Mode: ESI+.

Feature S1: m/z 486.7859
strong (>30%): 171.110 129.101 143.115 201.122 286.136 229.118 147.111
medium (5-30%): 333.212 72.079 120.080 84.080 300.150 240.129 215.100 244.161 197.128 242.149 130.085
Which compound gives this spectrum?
Small ions: 84.080 C5H10N+, 72.079 C4H10N+. Retention time: 219 s.

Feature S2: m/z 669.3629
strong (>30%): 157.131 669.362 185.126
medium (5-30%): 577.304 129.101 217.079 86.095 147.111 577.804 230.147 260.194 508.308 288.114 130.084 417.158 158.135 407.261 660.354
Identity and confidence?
Small ions: 86.095 C5H12N+. Retention time: 218 s.

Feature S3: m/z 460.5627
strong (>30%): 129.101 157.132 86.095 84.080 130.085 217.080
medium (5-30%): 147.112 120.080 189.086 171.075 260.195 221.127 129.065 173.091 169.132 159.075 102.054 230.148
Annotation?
Small ions: 173.091 C7H13N2O3+, 159.075 C6H11N2O3+, 129.065 C5H9N2O2+, 102.054 C4H8NO2+, 86.095 C5H12N+, 84.080 C5H10N+. Retention time: 218 s.

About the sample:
Source given for the study: food metagenome
MS platform: maXis
Preparation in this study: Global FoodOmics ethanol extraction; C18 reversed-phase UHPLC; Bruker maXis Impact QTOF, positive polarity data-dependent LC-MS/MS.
Study design: Untargeted LC-MS/MS foodomics survey of many different foods (plants, meats, fish, teas, nuts) extracted with ethanol. Each sample is a different food item, so the design is a catalogue of food types rather than an intervention.
Material: african catfish
Food type: Catfish_cooked_NS_as_to_cooking_method
Method: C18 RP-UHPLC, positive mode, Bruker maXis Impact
Setting: food
Extract: ethanol
Project: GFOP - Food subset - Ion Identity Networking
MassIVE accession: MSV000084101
